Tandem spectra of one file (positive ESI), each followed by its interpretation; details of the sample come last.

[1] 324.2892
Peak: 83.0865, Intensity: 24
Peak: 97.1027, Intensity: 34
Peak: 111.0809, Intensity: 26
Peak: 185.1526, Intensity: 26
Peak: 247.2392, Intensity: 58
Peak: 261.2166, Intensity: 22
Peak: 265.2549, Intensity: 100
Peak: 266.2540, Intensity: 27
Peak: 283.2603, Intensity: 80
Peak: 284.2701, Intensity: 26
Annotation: Ion formula C20H38NO2+; adduct and structure open. A better scan would help confirm this. It comes off at 10.6 min.

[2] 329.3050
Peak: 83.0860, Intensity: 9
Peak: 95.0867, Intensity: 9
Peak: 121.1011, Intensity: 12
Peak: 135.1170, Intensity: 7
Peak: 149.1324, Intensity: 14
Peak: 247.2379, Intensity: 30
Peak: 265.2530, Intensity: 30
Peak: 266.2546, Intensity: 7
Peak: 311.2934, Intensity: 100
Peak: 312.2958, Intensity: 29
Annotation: Ion formula C20H41O3+; adduct and structure open. A better scan would help confirm this. It comes off at 10.4 min.
Annotated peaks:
  311.2934 C20H39O2+
  265.2530 C18H33O+
  149.1324 C11H17+
  135.1170 C10H15+
  121.1011 C9H13+
  83.0860 C6H11+

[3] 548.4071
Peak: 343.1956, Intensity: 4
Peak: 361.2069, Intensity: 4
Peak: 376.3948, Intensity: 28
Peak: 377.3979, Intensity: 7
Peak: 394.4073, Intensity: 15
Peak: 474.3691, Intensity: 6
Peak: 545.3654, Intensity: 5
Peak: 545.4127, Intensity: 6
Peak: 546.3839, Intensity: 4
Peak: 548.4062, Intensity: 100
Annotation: Ion formula probably C29H59NO6P+. A better scan would help confirm this. It comes off at 10.7 min.

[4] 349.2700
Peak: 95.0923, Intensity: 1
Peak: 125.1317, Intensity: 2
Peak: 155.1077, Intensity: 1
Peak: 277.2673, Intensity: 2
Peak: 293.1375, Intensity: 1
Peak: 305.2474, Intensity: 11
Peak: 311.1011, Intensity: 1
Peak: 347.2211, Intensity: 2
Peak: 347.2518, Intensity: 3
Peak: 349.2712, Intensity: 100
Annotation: Ion formula probably C20H38NaO3+. This ion alone may not settle the call. It comes off at 10.8 min.

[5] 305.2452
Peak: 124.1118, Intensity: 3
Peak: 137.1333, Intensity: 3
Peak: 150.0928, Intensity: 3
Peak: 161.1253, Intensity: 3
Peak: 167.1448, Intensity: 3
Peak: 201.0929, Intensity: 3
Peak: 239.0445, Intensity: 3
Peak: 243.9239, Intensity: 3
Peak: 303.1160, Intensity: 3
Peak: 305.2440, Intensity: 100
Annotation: Ion formula C18H34NaO2+; adduct and structure open. This ion alone may not settle the call. It comes off at 10.6 min.

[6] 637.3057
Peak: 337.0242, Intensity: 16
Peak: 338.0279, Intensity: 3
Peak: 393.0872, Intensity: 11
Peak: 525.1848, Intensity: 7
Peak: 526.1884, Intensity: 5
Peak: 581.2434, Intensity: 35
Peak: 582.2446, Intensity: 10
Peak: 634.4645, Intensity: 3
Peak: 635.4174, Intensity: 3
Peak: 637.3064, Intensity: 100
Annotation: Ion formula probably C33H51O8P2+. It comes off at 10.3 min.
Annotated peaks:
  637.3064 C33H51O8P2+ (precursor)
  581.2434 C29H43O8P2+
  526.1884 C25H36O8P2+•
  393.0872 C15H23O8P2+
  337.0242 C11H15O8P2+
Candidates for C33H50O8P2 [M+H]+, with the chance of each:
  CC(C)(C)c1ccc(OP2(=O)OCC3(CO2)COP(=O)(Oc2ccc(C(C)(C)C)cc2C(C)(C)C)OC3)c(C(C)(C)C)c1: 0.47
  something else: 0.53

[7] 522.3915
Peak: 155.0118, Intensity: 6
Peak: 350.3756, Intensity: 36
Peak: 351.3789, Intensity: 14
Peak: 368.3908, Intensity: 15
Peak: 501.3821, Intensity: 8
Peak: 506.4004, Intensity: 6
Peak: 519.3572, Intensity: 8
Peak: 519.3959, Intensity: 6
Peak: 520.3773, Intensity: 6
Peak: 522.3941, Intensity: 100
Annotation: Ion formula probably C27H57NO6P+. It comes off at 10.6 min.

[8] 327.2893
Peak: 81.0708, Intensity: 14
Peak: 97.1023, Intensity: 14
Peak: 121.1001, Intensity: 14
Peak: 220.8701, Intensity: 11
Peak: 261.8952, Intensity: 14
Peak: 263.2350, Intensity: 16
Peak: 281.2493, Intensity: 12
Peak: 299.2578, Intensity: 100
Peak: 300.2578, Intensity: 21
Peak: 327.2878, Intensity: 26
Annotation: Ion formula probably C20H39O3+. It comes off at 10.6 min.

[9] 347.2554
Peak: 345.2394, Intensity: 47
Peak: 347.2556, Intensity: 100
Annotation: Ion formula probably C20H36NaO3+. A better scan would help confirm this. It comes off at 10.1 min.

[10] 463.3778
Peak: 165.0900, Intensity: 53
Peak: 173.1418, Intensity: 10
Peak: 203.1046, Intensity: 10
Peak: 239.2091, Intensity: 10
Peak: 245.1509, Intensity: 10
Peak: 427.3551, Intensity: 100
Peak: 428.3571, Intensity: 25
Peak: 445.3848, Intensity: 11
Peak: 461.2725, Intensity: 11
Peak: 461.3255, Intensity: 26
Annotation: Ion formula probably C29H51O4+. It comes off at 10.2 min.

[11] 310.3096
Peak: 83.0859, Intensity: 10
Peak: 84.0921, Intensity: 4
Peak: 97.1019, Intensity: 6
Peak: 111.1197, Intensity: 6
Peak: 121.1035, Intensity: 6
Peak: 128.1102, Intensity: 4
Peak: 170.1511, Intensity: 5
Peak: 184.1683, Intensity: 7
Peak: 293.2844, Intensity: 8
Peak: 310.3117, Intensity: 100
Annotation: Ion formula C20H40NO+; adduct and structure open. It comes off at 10.7 min.

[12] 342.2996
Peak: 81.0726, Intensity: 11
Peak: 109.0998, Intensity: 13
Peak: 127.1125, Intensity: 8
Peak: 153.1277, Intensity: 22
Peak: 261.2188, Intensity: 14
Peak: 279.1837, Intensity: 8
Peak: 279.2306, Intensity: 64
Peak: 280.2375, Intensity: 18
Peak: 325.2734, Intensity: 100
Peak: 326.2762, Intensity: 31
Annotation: Ion formula C20H40NO3+; adduct and structure open. It comes off at 10.2 min.

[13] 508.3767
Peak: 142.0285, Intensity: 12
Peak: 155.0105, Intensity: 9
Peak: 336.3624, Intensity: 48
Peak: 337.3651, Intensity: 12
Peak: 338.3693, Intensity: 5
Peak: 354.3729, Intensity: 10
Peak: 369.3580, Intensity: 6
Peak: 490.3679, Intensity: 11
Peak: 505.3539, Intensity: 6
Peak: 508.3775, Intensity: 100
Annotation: Likely the lipid LPE O-21:1 (C26H54NO6P, [M+H]+). It comes off at 10.1 min.
Annotated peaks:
  508.3775 C26H55NO6P+ (precursor)
  490.3679 C26H53NO5P+
  354.3729 C23H48NO+
  336.3624 C23H46N+
  155.0105 C3H8O5P+

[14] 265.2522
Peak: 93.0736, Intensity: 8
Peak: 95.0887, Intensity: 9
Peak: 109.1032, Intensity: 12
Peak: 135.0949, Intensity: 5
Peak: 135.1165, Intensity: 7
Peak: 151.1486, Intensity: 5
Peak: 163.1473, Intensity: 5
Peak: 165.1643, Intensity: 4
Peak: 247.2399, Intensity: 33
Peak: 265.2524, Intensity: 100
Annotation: Ion formula C18H33O+; adduct and structure open. A better scan would help confirm this. It comes off at 10.6 min.

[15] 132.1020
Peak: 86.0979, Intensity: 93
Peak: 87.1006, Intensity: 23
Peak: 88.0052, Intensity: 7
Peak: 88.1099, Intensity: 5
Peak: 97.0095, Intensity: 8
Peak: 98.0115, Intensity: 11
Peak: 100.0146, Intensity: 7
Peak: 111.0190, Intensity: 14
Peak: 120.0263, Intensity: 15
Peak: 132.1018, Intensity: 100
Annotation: Ion formula C6H14NO2+; adduct and structure open. A better scan would help confirm this. It comes off at 10.7 min.

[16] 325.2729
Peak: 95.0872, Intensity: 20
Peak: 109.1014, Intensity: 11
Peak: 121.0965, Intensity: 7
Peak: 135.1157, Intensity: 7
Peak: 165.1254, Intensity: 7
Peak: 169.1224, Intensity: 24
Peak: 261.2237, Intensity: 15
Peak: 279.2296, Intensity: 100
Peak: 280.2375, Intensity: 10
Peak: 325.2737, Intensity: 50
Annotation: Ion formula probably C20H37O3+. A better scan would help confirm this. It comes off at 10.2 min.

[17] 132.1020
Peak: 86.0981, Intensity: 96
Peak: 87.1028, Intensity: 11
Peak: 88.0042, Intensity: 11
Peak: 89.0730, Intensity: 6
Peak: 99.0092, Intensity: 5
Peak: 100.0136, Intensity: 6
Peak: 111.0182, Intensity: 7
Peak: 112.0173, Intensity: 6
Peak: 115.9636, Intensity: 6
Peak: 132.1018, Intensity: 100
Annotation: Ion formula C6H14NO2+; adduct and structure open. A better scan would help confirm this. It comes off at 10.4 min.

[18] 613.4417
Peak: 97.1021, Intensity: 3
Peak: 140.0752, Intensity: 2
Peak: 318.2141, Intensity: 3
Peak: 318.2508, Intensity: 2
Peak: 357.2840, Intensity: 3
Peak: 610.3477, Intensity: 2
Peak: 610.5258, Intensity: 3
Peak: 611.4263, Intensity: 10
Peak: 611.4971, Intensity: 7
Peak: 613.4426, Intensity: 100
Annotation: Ion formula probably C36H62NaO6+. This ion alone may not settle the call. It comes off at 10.8 min.

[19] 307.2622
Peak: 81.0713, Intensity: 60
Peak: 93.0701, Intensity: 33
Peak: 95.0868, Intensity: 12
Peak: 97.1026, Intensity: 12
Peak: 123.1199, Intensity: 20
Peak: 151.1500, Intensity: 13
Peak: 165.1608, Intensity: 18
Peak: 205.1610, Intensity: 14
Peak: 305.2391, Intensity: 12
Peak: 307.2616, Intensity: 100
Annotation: By mass alone: 93.0701 C7H9+. Formula: undetermined. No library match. It comes off at 10.2 min.

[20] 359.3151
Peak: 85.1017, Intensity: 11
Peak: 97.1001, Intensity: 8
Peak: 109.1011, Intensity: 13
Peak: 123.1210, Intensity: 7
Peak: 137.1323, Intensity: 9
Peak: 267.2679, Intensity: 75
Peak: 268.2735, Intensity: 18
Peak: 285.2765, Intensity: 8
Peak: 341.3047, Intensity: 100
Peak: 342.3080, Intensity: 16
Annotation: Likely the lipid MG 18:0 (C21H42O4, [M+H]+). It comes off at 10.5 min.
Annotated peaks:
  341.3047 C21H41O3+
  267.2679 C18H35O+
  137.1323 C10H17+
  109.1011 C8H13+
  85.1017 C6H13+

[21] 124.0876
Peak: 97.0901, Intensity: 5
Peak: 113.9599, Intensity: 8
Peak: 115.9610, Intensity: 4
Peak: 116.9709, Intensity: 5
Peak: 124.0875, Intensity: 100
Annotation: Ion formula probably C6H10N3+. A better scan would help confirm this. It comes off at 10.1 min.

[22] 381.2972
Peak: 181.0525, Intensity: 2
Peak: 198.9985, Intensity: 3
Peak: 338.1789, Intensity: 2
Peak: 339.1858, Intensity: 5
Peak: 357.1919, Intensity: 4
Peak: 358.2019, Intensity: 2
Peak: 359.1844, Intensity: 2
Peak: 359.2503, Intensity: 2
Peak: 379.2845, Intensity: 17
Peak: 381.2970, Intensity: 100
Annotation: Ion formula probably C21H42NaO4+. A better scan would help confirm this. It comes off at 10.5 min.

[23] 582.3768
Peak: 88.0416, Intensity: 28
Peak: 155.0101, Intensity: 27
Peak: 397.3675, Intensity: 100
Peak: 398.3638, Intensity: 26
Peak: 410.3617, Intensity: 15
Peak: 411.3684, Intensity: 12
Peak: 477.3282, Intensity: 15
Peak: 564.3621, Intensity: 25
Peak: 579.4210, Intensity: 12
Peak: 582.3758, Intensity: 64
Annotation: Likely the lipid LPS 22:0 (C28H56NO9P, [M+H]+). It comes off at 10.8 min.
Annotated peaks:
  582.3758 C28H57NO9P+ (precursor)
  410.3617 C25H48NO3+
  398.3638 C24H48NO3+
  397.3675 C25H49O3+
  155.0101 C3H8O5P+

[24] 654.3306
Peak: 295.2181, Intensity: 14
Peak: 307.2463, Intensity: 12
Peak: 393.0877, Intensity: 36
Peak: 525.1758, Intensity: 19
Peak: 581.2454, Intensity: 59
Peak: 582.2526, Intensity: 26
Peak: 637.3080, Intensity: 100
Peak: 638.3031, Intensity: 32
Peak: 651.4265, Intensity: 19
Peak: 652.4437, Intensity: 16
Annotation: Ion formula probably C33H54NO8P2+. The call may need more than this one scan. It comes off at 10.3 min.
Annotated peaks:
  638.3031 C32H50NO8P2+
  637.3080 C33H51O8P2+
  582.2526 C29H44O8P2+•
  581.2454 C29H43O8P2+
  393.0877 C15H23O8P2+

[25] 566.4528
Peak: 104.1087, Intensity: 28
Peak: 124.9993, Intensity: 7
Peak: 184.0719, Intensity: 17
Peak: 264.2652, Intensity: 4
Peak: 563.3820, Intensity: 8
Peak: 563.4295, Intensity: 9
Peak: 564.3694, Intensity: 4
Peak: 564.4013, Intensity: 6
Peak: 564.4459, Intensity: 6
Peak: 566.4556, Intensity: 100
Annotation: Ion formula probably C30H65NO6P+. It comes off at 10.8 min.

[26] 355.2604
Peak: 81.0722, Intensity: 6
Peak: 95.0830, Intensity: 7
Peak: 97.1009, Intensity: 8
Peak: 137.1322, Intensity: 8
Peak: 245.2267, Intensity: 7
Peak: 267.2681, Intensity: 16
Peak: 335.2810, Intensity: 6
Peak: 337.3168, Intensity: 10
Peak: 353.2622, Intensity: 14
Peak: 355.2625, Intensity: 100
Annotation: Ion formula C22H36NaO2+; adduct and structure open. This ion alone may not settle the call. It comes off at 10.5 min.

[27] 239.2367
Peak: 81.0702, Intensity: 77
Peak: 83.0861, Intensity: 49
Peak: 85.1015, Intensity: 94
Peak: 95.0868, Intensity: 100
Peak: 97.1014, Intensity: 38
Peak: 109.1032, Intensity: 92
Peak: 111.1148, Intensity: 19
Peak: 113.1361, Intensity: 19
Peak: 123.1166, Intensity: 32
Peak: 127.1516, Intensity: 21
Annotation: Ion formula C16H31O+; adduct and structure open. A better scan would help confirm this. It comes off at 10.4 min.

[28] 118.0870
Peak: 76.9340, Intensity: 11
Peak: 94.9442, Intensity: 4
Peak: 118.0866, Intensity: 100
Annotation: Ion formula probably C5H12NO2+. It comes off at 10.5 min.

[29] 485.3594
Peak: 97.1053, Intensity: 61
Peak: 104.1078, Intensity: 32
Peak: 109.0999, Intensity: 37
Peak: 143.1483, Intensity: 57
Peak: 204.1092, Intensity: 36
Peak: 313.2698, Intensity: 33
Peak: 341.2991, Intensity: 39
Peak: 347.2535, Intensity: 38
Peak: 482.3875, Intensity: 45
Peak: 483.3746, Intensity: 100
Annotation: By mass alone: 104.1078 C5H14NO+. Formula: undetermined. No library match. It comes off at 10.2 min.

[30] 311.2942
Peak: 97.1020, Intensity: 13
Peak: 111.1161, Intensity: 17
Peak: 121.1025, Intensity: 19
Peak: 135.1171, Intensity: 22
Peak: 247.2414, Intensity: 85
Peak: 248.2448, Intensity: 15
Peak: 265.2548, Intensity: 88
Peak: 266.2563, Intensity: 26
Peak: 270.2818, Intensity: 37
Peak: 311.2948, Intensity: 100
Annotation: Ion formula C20H39O2+; adduct and structure open. A better scan would help confirm this. It comes off at 10.4 min.

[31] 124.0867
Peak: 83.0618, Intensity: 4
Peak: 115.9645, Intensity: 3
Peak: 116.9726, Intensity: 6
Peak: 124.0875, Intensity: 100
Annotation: Ion formula C6H10N3+; adduct and structure open. A better scan would help confirm this. It comes off at 10.7 min.

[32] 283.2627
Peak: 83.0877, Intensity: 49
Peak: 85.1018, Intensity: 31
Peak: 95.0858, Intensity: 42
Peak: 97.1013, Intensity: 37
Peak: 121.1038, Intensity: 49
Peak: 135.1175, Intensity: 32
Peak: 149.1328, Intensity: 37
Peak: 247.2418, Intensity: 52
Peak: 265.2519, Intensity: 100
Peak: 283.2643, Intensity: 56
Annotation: Ion formula C18H35O2+; adduct and structure open. A better scan would help confirm this. It comes off at 10.5 min.

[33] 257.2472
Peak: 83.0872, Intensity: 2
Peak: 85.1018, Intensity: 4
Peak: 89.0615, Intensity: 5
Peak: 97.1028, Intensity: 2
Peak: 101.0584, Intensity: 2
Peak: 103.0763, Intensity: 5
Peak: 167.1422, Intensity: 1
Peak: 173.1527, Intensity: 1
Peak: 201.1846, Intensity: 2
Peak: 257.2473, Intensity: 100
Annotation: Ion C16H33O2+, likely [M+H]+ of C16H32O2; structure open. It comes off at 10.4 min.

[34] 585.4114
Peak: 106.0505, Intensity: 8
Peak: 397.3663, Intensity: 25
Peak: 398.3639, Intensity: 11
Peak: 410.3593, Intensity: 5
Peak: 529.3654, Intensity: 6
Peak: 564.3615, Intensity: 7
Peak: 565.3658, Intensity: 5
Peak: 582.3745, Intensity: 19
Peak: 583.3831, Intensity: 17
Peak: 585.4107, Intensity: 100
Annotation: By mass alone: 106.0505 C3H8NO3+. Formula: undetermined. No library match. It comes off at 10.8 min.

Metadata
Organism or sample type: Mus musculus
Acquired on: maXis
Preparation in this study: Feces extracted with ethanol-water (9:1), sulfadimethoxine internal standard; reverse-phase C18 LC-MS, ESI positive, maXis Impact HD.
Health: NASH, obesity, HCC
Strain: C57Bl/6
Material: feces
Time: 11 months
Genotype: wild type
Method: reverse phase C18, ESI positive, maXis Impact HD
Antibiotics: none
Treatment: high-fat diet
Extract: ethanol-water (9:1)
Title: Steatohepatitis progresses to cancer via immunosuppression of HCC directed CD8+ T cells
